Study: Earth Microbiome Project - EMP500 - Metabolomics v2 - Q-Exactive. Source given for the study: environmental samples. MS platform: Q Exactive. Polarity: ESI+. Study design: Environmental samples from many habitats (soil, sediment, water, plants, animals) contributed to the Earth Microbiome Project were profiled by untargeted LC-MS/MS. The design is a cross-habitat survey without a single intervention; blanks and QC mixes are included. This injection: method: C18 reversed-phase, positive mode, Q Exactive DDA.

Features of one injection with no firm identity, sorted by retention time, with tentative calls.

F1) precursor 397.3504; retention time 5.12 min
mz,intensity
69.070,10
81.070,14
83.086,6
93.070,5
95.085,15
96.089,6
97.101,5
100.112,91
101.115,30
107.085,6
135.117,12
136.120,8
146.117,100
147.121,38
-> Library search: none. Formula: undetermined. By mass alone: 146.117 C7H16NO2+, 135.117 C10H15+, 107.085 C8H11+, 100.112 C6H14N+, 97.101 C7H13+, 95.085 C7H11+, 93.070 C7H9+, 83.086 C6H11+, 81.070 C6H9+, 69.070 C5H9+.

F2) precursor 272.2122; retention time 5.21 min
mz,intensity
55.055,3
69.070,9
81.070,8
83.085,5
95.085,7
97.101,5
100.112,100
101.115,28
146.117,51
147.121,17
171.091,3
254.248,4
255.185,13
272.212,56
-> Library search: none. Formula: undetermined. Precursor loses NH3 to 255.185. By mass alone: 100.112 C6H14N+, 97.101 C7H13+, 95.085 C7H11+, 83.085 C6H11+, 81.070 C6H9+, 69.070 C5H9+.

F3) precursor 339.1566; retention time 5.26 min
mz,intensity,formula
81.070,4,C6H9+
93.070,3,C7H9+
100.075,10,
105.070,4,C8H9+
107.086,4,C8H11+
119.085,5,C9H11+
131.086,3,C10H11+
143.085,3,C11H11+ (loss of C8H13NaO4)
145.100,3,C11H13+ (loss of C8H11NaO4)
183.117,4,C14H15+ (loss of C5H9NaO4)
209.132,3,C16H17+ (loss of C3H7NaO4)
229.120,3,C13H18NaO2+ (loss of C6H6O2)
256.106,3,
339.157,100,precursor
-> Tentative composition C19H24NaO4+. Confidence 0.52.

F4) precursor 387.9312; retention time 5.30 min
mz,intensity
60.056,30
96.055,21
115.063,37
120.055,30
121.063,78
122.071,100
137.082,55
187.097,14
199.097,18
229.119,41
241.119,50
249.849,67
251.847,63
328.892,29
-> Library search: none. Formula: undetermined. By mass alone: 137.082 C6H9N4+, 122.071 C6H8N3+, 120.055 C6H6N3+, 96.055 C4H6N3+.

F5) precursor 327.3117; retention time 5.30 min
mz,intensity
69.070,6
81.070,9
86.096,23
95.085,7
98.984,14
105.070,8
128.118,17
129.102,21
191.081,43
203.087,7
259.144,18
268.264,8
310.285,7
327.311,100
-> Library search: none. Formula: undetermined. Precursor loses NH3 to 310.285. By mass alone: 129.102 C6H13N2O+, 128.118 C6H14N3+, 105.070 C8H9+, 95.085 C7H11+, 86.096 C5H12N+, 81.070 C6H9+, 69.070 C5H9+. Possible markers: 86.096 (leucine or isoleucine immonium).

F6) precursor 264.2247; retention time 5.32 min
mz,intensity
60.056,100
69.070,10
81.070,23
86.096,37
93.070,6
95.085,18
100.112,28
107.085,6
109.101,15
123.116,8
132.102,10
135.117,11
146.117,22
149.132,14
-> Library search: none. Formula: undetermined.

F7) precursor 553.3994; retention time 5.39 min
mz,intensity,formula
81.070,2,C6H9+
93.070,4,C7H9+
98.096,11,C6H12N+
121.101,2,C9H13+
124.112,3,C8H14N+
180.138,4,C11H18NO+
208.169,7,C13H22NO+
236.164,3,C14H22NO2+
268.205,3,C19H26N+
286.217,7,C19H28NO+
304.226,5,C19H30NO2+
435.299,3,C28H39N2O2+ (loss of C6H14O2)
535.390,11,
553.400,100,precursor
-> Composition C34H53N2O4+; not identified further. Confidence 0.91.

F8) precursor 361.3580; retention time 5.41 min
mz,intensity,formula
69.070,15,C5H9+
72.081,89,C4H10N+
81.070,27,C6H9+
84.081,10,C5H10N+
93.070,9,C7H9+
95.085,23,C7H11+
107.085,9,C8H11+
109.101,23,C8H13+
123.117,14,C9H15+
135.117,15,C10H15+
140.143,22,C9H18N+
149.132,21,C11H17+
157.170,16,C9H21N2+
361.358,100,precursor
-> Likely formula C24H44N2 ([M+H]+, ion C24H45N2+). Confidence 0.90.

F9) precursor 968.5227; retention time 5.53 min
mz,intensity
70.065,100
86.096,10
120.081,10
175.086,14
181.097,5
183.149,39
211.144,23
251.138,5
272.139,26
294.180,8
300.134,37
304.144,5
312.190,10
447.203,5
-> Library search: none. Formula: undetermined. By mass alone: 120.081 C8H10N+, 86.096 C5H12N+, 70.065 C4H8N+. Possible markers: 70.065 (proline immonium).

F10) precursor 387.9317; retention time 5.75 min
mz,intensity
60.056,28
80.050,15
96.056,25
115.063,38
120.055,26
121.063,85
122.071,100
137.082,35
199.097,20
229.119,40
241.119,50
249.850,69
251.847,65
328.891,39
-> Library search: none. Formula: undetermined. By mass alone: 137.082 C6H9N4+, 122.071 C6H8N3+, 120.055 C6H6N3+, 96.056 C4H6N3+, 80.050 C5H6N+.

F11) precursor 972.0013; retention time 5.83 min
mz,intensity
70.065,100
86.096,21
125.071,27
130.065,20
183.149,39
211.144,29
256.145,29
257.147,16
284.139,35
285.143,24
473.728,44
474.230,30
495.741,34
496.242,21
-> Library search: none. Formula: undetermined. By mass alone: 130.065 C9H8N+, 125.071 C6H9N2O+, 86.096 C5H12N+, 70.065 C4H8N+. Possible markers: 130.065 (indole methylene), 86.096 (leucine or isoleucine immonium), 70.065 (proline immonium).

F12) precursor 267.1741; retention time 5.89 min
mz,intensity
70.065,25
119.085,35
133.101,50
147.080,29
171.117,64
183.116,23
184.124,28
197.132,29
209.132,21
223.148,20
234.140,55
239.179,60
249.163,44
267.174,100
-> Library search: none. Formula: undetermined. Precursor loses H2O to 249.163, CO to 239.179. By mass alone: 171.117 C13H15+, 133.101 C10H13+, 119.085 C9H11+.

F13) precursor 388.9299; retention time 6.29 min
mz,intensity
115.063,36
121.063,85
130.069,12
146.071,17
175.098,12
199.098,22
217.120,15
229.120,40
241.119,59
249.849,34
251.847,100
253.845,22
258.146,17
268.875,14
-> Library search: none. Formula: undetermined. By mass alone: 146.071 C8H8N3+.

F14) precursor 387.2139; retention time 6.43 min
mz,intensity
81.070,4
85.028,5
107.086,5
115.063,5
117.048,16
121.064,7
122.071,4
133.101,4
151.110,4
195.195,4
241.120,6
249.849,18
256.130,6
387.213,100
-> Tentative composition C21H32NaO5+. Another ion of the same compound would help confirm this.

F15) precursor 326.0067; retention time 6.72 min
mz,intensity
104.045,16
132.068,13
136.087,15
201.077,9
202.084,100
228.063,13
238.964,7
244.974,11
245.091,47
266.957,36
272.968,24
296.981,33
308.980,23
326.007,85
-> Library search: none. Formula: undetermined. Precursor loses NH3 to 308.980.

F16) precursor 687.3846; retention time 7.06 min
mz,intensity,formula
81.034,22,C5H5O+
81.070,28,C6H9+
93.070,37,C7H9+
95.085,47,C7H11+
119.085,23,C9H11+
133.101,22,C10H13+
134.060,22,C8H8NO+
160.076,42,C10H10NO+
175.148,28,C13H19+
206.081,36,C11H12NO3+
231.076,29,C12H11N2O3+
249.086,28,C12H13N2O4+
263.102,100,C13H15N2O4+
281.113,99,C13H17N2O5+
-> Likely formula C37H54N2O10 ([M+H]+, ion C37H55N2O10+). Confidence 0.83.
Candidates for C37H54N2O10 [M+H]+, with the chance of each: COC(=O)NCC=Cc1nc(CCC=CC(=O)OC2CC3CC(=O)OC(C=CCC(C)C)CC4CCCC(CC(OC)CC(C2)O3)O4)co1 (31%) | COC(=O)NCC=Cc1nc(CCC=CC(=O)OC2CC3CC(=O)OC(C=CC(C)C)CC4CCC(C)C(CC(OC)CC(C2)O3)O4)co1 (30%) | COC(=O)NC=Cc1nc(CCC=CC(=O)OC2CC3CC(=O)OC(C=CCC(C)C)CC4CCC(C)C(CC(OC)CC(C2)O3)O4)co1 (3%) | other (36%)

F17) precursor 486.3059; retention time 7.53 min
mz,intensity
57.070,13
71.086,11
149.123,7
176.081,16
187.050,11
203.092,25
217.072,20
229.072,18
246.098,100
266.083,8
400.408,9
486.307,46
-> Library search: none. Formula: undetermined. By mass alone: 71.086 C5H11+, 57.070 C4H9+.

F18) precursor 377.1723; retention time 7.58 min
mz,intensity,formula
57.070,29,C4H9+
71.086,25,C5H11+
85.101,13,C6H13+
86.060,15,
89.060,100,
107.070,8,C4H11O3+
119.085,18,C9H11+
120.089,7,
133.086,27,
145.101,13,C11H13+
146.104,10,
151.096,7,C6H15O4+
177.112,7,
195.122,21,
-> Tentative composition C22H26NaO4+. Confidence 0.68.

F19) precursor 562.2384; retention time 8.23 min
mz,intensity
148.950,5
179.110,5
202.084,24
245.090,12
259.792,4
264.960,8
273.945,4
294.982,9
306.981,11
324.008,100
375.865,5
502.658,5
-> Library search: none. Formula candidates: C23H42NNaO11P+, score 0.58. The first would be C23H42NO11P as [M+Na]+. If C23H42NNaO11P+: main product ions: 324.008 C7H12NNaO10P+, 306.981 C7H9NaO10P+, 294.982 C6H9NaO10P+, 245.090 C9H19NaO4P+.
